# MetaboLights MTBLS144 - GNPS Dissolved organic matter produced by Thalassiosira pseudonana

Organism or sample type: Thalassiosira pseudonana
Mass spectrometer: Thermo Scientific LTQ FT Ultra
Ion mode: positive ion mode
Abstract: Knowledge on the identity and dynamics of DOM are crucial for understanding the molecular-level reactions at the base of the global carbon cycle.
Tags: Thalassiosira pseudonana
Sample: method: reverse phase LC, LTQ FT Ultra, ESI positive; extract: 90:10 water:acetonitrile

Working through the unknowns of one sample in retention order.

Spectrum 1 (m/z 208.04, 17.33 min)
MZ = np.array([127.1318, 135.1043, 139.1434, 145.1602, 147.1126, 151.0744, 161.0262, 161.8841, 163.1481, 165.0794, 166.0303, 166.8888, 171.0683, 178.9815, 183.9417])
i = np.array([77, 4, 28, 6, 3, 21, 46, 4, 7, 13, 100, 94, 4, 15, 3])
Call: Likely inorganic or metal-containing ion. This scan alone may not settle the call.

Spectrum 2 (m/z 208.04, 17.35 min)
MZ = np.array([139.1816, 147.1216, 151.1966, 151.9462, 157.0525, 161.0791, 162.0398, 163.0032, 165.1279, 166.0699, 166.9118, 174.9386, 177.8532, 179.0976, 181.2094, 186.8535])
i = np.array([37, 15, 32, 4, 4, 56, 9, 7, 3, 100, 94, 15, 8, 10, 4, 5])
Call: Likely inorganic or metal-containing ion. This scan alone may not settle the call.

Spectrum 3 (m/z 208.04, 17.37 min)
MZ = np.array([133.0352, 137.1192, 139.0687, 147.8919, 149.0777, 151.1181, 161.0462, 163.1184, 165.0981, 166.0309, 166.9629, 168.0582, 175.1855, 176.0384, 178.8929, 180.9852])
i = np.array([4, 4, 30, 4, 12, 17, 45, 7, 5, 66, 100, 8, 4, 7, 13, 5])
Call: Likely inorganic or metal-containing ion. This scan alone may not settle the call.

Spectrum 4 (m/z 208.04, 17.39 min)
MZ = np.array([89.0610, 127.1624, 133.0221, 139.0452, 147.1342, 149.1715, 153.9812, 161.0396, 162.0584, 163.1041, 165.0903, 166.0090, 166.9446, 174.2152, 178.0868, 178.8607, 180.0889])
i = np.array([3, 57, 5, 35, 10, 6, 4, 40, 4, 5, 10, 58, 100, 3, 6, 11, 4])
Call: Likely inorganic or metal-containing ion. This scan alone may not settle the call.

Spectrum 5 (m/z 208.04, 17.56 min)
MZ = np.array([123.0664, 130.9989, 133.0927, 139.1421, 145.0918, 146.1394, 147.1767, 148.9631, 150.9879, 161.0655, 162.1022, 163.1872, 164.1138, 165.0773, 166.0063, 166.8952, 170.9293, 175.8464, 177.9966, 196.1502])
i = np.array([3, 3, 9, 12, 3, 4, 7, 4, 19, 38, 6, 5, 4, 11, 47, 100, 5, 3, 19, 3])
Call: Likely inorganic or metal-containing ion. This scan alone may not settle the call.

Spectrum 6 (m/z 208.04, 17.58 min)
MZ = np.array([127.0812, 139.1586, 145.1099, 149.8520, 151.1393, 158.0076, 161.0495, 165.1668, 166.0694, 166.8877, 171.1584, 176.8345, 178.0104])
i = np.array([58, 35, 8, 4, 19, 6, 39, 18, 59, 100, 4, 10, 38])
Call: Likely inorganic or metal-containing ion. This scan alone may not settle the call.

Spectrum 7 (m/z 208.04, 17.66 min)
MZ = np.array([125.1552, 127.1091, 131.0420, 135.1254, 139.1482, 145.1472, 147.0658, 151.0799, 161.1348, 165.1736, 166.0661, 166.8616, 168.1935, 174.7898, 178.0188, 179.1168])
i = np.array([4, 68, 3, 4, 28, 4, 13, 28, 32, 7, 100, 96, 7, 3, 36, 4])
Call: Likely inorganic or metal-containing ion. This scan alone may not settle the call.

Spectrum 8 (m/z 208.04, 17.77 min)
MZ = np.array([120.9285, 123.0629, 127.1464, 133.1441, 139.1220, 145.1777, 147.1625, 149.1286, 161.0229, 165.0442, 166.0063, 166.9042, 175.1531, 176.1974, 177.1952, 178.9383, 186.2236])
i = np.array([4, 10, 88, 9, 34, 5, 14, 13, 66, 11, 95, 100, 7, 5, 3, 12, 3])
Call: Likely inorganic or metal-containing ion. This scan alone may not settle the call.
